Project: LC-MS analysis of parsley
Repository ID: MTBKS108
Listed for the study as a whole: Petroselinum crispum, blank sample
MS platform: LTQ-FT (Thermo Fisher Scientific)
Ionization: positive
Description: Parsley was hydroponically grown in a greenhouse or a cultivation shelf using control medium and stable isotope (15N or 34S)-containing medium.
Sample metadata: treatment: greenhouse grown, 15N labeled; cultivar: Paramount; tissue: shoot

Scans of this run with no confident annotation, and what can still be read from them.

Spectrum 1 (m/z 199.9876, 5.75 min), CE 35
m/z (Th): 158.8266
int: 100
Likely inorganic or metal-containing ion. This scan alone may not settle the call.

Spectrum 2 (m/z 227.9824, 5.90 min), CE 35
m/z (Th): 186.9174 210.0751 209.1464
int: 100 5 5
Likely inorganic or metal-containing ion. This scan alone may not settle the call.

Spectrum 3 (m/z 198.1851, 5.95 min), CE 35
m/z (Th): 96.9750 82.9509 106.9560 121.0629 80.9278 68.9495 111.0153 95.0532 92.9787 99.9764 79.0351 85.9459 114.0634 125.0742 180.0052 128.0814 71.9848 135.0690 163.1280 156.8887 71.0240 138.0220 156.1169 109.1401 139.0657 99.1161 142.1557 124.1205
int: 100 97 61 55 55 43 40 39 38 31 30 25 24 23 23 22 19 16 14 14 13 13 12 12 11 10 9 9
Best ion formula, uncertain: C12H24NO+. Much of the strong signal is not assigned to this ion.

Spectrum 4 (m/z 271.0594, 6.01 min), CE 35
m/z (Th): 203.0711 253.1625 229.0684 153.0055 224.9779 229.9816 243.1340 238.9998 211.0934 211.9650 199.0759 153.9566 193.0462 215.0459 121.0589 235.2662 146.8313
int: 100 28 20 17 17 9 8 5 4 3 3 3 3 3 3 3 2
Best ion formula, uncertain: C15H11O5+.

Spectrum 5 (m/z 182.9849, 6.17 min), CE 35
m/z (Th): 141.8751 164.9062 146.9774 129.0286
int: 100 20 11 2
Likely inorganic or metal-containing ion. The spectrum may be mixed.

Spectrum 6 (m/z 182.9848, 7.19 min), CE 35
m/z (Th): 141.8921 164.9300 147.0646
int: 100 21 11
Likely inorganic or metal-containing ion. The spectrum may be mixed.

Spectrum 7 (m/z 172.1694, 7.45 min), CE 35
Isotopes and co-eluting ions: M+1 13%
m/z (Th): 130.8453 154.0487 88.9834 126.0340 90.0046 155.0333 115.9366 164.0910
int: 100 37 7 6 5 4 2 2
Best ion formula, uncertain: C10H22NO+. Much of the strong signal is not assigned to this ion.

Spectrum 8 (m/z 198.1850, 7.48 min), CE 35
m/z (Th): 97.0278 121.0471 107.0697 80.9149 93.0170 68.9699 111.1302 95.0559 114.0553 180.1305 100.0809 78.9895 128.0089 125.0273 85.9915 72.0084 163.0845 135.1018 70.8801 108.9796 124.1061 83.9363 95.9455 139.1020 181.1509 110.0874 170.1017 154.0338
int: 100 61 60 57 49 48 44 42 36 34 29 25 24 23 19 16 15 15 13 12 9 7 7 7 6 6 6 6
Best ion formula, uncertain: C12H24NO+. Much of the strong signal is not assigned to this ion.

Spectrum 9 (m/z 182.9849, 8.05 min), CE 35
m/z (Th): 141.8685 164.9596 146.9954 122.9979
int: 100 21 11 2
Likely inorganic or metal-containing ion. The spectrum may be mixed.

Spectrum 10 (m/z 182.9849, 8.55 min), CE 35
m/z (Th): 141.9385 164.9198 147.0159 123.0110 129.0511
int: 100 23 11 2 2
Likely inorganic or metal-containing ion. The spectrum may be mixed.

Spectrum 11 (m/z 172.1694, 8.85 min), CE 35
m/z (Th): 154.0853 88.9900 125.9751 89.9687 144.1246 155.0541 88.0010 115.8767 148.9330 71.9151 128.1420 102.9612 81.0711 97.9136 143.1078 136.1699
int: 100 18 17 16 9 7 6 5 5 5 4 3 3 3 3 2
Best ion formula, uncertain: C10H22NO+. This scan alone may not settle the call. Much of the strong signal is not assigned to this ion.

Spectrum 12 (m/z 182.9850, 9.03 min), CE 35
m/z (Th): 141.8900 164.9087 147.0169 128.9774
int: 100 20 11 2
Likely inorganic or metal-containing ion. This scan alone may not settle the call. The spectrum may be mixed.

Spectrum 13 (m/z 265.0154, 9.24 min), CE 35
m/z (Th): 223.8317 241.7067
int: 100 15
Likely inorganic or metal-containing ion. This scan alone may not settle the call.

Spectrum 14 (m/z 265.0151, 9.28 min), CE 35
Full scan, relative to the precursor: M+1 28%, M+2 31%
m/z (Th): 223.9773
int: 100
Likely inorganic or metal-containing ion. This scan alone may not settle the call.

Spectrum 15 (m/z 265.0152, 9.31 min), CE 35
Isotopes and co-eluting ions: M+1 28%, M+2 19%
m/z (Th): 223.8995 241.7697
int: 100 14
Likely inorganic or metal-containing ion.
